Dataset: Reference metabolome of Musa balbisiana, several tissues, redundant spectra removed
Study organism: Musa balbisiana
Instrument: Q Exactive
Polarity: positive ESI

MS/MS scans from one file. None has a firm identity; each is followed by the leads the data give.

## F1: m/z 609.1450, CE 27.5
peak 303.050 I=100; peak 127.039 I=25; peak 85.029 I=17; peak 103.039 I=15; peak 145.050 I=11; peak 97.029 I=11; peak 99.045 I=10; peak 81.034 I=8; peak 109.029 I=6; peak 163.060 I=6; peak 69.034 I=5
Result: Tentatively CC(O)(CC(=O)O)CC(=O)OCC1OC(Oc2c(-c3ccc(O)c(O)c3)oc3cc(O)cc(O)c3c2=O)C(O)C(O)C1O or a related isomer (C27H28O16, [M+H]+). Confidence 0.52.
Fragment ions: 303.050 C15H11O7+ | 163.060 C6H11O5+ | 145.050 C6H9O4+ | 127.039 C6H7O3+ | 109.029 C6H5O2+ | 103.039 C4H7O3+ | 99.045 C5H7O2+ | 97.029 C5H5O2+ | 85.029 C4H5O2+ | 81.034 C5H5O+ | 69.034 C4H5O+
Candidates for C27H28O16 [M+H]+, with the chance of each: CC(O)(CC(=O)O)CC(=O)OCC1OC(Oc2c(-c3ccc(O)c(O)c3)oc3cc(O)cc(O)c3c2=O)C(O)C(O)C1O, p=34% | not listed, p=66%

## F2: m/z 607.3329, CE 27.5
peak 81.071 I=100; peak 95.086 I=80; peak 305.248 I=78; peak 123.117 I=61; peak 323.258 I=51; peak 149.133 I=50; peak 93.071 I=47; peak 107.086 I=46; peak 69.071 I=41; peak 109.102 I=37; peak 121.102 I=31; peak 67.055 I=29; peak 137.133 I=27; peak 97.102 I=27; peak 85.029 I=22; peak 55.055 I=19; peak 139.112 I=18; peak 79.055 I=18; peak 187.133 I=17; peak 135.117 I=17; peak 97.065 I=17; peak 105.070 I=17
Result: Ion formula probably C29H51O13+. Confidence 0.59.
Fragment ions: 323.258 C20H35O3+ | 305.248 C20H33O2+ | 187.133 C10H19O3+ | 149.133 C11H17+ | 139.112 C9H15O+ | 137.133 C10H17+ | 135.117 C10H15+ | 123.117 C9H15+ | 121.102 C9H13+ | 109.102 C8H13+ | 107.086 C8H11+ | 105.070 C8H9+ | 97.102 C7H13+ | 97.065 C6H9O+ | 95.086 C7H11+ | 93.071 C7H9+ | 85.029 C4H5O2+ | 81.071 C6H9+ | 79.055 C6H7+ | 69.071 C5H9+ | 67.055 C5H7+ | 55.055 C4H7+

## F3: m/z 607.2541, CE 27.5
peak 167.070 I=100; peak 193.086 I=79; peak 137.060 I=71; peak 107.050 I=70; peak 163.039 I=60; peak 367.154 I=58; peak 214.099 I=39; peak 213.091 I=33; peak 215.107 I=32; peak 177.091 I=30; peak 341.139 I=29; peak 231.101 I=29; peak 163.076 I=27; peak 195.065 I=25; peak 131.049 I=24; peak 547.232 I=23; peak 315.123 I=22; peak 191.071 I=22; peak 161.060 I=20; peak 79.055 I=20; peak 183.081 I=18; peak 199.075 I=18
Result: Ion formula probably C34H39O10+. Confidence 0.57.
Fragment ions: 547.232 C32H35O8+ (loss of C2H4O2) | 367.154 C22H23O5+ | 341.139 C20H21O5+ | 315.123 C18H19O5+ | 231.101 C14H15O3+ | 215.107 C14H15O2+ | 214.099 C14H14O2+• | 213.091 C14H13O2+ | 199.075 C13H11O2+ | 195.065 C10H11O4+ | 193.086 C11H13O3+ | 191.071 C11H11O3+ | 183.081 C13H11O+ | 177.091 C11H13O2+ | 167.070 C9H11O3+ | 163.076 C10H11O2+ | 163.039 C9H7O3+ | 161.060 C10H9O2+ | 137.060 C8H9O2+ | 131.049 C9H7O+ | 107.050 C7H7O+ | 79.055 C6H7+

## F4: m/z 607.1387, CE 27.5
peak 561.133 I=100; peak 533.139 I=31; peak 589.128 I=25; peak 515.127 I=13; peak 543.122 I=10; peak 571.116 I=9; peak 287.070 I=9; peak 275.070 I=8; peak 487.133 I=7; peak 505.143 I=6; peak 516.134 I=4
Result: Likely formula C38H22O8 ([M+H]+, ion C38H23O8+). Class: Isoflavonoids. Confidence 0.85.
Fragment ions: 589.128 C38H21O7+ (loss of H2O) | 561.133 C37H21O6+ (loss of CH2O2) | 543.122 C37H19O5+ (loss of CH2O2 + H2O) | 533.139 C36H21O5+ (loss of C2H2O3) | 515.127 C36H19O4+ (loss of C2H4O4) | 505.143 C35H21O4+ (loss of C3H2O4) | 487.133 C35H19O3+ (loss of C3H4O5) | 287.070 C19H11O3+ | 275.070 C18H11O3+
Candidates for C38H22O8 [M+H]+, with the chance of each: O=C1c2c(-c3ccc(O)cc3)ccc3ccc4c(c23)C2C3c5c(ccc6ccc(-c7ccc(O)cc7)c(c56)C(=O)C3(O)O4)OC12O, p=43% | O=C1C2=C(c3ccc(O)cc3)C=CC3=CC=C4OC5(O)C(=O)c6c(-c7ccc(O)cc7)ccc7ccc8c(c67)C5=C(C4C32)C1(O)O8, p=4% | not listed, p=53%

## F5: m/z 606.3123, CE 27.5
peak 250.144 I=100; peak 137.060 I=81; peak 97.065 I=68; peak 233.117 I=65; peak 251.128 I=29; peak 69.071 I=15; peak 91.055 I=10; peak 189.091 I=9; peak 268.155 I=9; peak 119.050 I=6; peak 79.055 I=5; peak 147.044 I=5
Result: Ion formula probably C28H48NO13+. Confidence 0.83.
Fragment ions: 268.155 C14H22NO4+ | 251.128 C14H19O4+ | 250.144 C14H20NO3+ | 233.117 C14H17O3+ | 189.091 C12H13O2+ | 147.044 C9H7O2+ | 137.060 C8H9O2+ | 119.050 C8H7O+ | 97.065 C6H9O+ | 91.055 C7H7+ | 79.055 C6H7+ | 69.071 C5H9+

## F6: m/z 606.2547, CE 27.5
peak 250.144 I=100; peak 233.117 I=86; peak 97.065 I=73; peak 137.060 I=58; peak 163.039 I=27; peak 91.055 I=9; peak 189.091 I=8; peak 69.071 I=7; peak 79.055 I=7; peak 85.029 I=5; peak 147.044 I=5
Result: Candidate ion formulas, none certain: C30H40NO12+ (92% of fragment height). Assuming C30H40NO12+: assigned ions: 250.144 C14H20NO3+, 233.117 C14H17O3+, 189.091 C12H13O2+, 163.039 C9H7O3+, 147.044 C9H7O2+, 137.060 C8H9O2+, 97.065 C6H9O+, 91.055 C7H7+, 85.029 C4H5O2+, 79.055 C6H7+, 69.071 C5H9+. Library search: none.

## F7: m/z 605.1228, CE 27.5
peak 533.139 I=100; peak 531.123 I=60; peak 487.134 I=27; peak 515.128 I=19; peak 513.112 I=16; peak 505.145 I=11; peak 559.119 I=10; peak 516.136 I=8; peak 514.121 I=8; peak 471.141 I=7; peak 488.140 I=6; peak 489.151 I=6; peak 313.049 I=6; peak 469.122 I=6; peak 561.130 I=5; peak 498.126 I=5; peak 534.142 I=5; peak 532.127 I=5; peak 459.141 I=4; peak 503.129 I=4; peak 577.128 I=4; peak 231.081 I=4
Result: Precursor loses CH2O2 to 559.119, C2H2O3 to 531.123. Candidate ion formulas, none certain: C38H21O8+ (87% of fragment height). Top candidate: [M+H]+ of C38H20O8. Assuming C38H21O8+: fragment formulas: 577.128 C37H21O7+, 559.119 C37H19O6+, 533.139 C36H21O5+, 531.123 C36H19O5+, 515.128 C36H19O4+, 505.145 C35H21O4+, 503.129 C35H19O4+, 489.151 C35H21O3+, 487.134 C35H19O3+, 459.141 C34H19O2+. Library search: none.

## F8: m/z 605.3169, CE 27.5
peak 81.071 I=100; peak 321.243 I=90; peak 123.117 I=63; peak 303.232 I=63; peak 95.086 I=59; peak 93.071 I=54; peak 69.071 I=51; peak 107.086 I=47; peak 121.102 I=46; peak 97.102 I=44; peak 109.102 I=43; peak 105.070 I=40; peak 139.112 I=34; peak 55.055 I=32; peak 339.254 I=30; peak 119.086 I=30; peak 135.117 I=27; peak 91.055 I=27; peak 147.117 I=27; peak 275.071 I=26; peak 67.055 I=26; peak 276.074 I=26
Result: Ion formula probably C29H49O13+. Confidence 0.63.
Fragment ions: 339.254 C20H35O4+ | 321.243 C20H33O3+ | 303.232 C20H31O2+ | 275.071 C18H11O3+ | 147.117 C11H15+ | 139.112 C9H15O+ | 135.117 C10H15+ | 123.117 C9H15+ | 121.102 C9H13+ | 119.086 C9H11+ | 109.102 C8H13+ | 107.086 C8H11+ | 105.070 C8H9+ | 97.102 C7H13+ | 95.086 C7H11+ | 93.071 C7H9+ | 91.055 C7H7+ | 81.071 C6H9+ | 69.071 C5H9+ | 67.055 C5H7+ | 55.055 C4H7+

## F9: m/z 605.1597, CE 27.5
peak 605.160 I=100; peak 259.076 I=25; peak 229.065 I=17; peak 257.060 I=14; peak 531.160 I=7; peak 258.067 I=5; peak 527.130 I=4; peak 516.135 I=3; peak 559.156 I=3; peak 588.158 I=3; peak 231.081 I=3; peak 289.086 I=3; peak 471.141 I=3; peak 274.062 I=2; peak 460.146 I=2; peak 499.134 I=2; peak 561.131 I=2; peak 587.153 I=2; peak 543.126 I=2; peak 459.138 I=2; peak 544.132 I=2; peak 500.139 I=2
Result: Ion formula probably C39H25O7+. Confidence 0.68.
Fragment ions: 605.160 C39H25O7+ precursor | 588.158 C39H24O6+• | 559.156 C38H23O5+ (loss of CH2O2) | 543.126 C37H19O5+ (loss of C2H6O2) | 531.160 C37H23O4+ (loss of C2H2O3) | 527.130 C37H19O4+ (loss of C2H6O3) | 516.135 C36H20O4+• | 499.134 C36H19O3+ (loss of C3H6O4) | 459.138 C34H19O2+ (loss of C5H6O5) | 289.086 C19H13O3+ | 259.076 C18H11O2+ | 258.067 C18H10O2+• | 231.081 C17H11O+ | 229.065 C17H9O+

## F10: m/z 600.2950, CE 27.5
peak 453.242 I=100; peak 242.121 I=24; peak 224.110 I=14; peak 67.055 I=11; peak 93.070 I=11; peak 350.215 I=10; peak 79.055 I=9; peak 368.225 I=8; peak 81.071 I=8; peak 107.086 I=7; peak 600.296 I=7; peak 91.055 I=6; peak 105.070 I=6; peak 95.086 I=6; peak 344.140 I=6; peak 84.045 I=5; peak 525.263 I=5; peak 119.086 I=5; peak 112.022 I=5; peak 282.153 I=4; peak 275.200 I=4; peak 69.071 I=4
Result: Fragments with one fitting formula: 107.086 C8H11+, 105.070 C8H9+, 95.086 C7H11+, 93.070 C7H9+, 91.055 C7H7+, 84.045 C4H6NO+, 81.071 C6H9+, 79.055 C6H7+. Candidate ion formulas, none certain: C28H46N3O9S+ (95% of fragment height). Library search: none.

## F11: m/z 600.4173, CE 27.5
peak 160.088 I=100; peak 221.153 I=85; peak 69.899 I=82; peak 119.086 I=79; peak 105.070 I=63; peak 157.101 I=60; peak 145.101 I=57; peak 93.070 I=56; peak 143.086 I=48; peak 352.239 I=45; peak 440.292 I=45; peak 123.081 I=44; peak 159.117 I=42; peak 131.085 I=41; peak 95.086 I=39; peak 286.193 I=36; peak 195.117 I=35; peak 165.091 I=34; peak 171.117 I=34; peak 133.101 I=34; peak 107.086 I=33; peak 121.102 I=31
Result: Fragments with one fitting formula: 171.117 C13H15+, 159.117 C12H15+, 157.101 C12H13+, 145.101 C11H13+, 143.086 C11H11+, 133.101 C10H13+, 131.085 C10H11+, 123.081 C8H11O+, 121.102 C9H13+, 119.086 C9H11+, 107.086 C8H11+, 105.070 C8H9+, 95.086 C7H11+, 93.070 C7H9+. No confident formula. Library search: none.

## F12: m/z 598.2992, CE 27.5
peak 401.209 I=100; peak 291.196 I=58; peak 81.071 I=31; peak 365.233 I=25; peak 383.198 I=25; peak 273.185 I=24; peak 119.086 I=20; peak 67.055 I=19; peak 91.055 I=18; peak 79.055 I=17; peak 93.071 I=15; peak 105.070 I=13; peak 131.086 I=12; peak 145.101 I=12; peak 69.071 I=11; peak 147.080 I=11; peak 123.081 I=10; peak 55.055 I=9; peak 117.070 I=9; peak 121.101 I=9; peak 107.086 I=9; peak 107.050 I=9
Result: Fragments with one fitting formula: 145.101 C11H13+, 131.086 C10H11+, 123.081 C8H11O+, 121.101 C9H13+, 119.086 C9H11+, 117.070 C9H9+, 107.086 C8H11+, 107.050 C7H7O+, 105.070 C8H9+, 93.071 C7H9+, 91.055 C7H7+, 81.071 C6H9+, 79.055 C6H7+. Candidate ion formulas, none certain: C31H45NNaO9+ (82% of fragment height). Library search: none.

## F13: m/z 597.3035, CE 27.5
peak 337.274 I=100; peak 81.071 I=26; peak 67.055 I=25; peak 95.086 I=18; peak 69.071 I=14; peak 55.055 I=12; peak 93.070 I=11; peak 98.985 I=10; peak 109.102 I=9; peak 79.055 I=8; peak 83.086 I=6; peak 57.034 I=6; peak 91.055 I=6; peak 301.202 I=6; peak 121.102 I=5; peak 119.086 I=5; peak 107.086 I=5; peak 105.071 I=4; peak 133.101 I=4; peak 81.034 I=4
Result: Tentatively the lipid LPI 18:2 (C27H49O12P, [M+H]+). Confidence 0.59.
Fragment ions: 337.274 C21H37O3+ | 301.202 C16H29O5+ | 133.101 C10H13+ | 121.102 C9H13+ | 119.086 C9H11+ | 109.102 C8H13+ | 107.086 C8H11+ | 105.071 C8H9+ | 98.985 H4O4P+ | 95.086 C7H11+ | 93.070 C7H9+ | 91.055 C7H7+ | 83.086 C6H11+ | 81.071 C6H9+ | 81.034 C5H5O+ | 79.055 C6H7+ | 69.071 C5H9+ | 67.055 C5H7+ | 57.034 C3H5O+ | 55.055 C4H7+

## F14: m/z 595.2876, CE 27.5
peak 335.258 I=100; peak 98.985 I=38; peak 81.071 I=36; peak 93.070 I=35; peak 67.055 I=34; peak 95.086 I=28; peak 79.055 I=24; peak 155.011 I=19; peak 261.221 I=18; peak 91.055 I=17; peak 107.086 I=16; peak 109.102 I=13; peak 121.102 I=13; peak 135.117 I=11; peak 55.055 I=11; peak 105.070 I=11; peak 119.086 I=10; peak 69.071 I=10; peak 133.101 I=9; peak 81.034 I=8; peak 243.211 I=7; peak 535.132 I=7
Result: Tentatively the lipid LPI 18:3 (C27H47O12P, [M+H]+). Confidence 0.64.
Fragment ions: 335.258 C21H35O3+ | 261.221 C18H29O+ | 243.211 C18H27+ | 155.011 C3H8O5P+ | 135.117 C10H15+ | 133.101 C10H13+ | 121.102 C9H13+ | 119.086 C9H11+ | 109.102 C8H13+ | 107.086 C8H11+ | 105.070 C8H9+ | 98.985 H4O4P+ | 95.086 C7H11+ | 93.070 C7H9+ | 91.055 C7H7+ | 81.071 C6H9+ | 81.034 C5H5O+ | 79.055 C6H7+ | 69.071 C5H9+ | 67.055 C5H7+ | 55.055 C4H7+

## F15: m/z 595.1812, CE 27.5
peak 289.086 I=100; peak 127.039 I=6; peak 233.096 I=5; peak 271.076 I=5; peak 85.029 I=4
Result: Ion formula probably C31H31O12+. Confidence 0.64.
Fragment ions: 289.086 C19H13O3+ | 271.076 C19H11O2+ | 233.096 C17H13O+ | 127.039 C6H7O3+ | 85.029 C4H5O2+
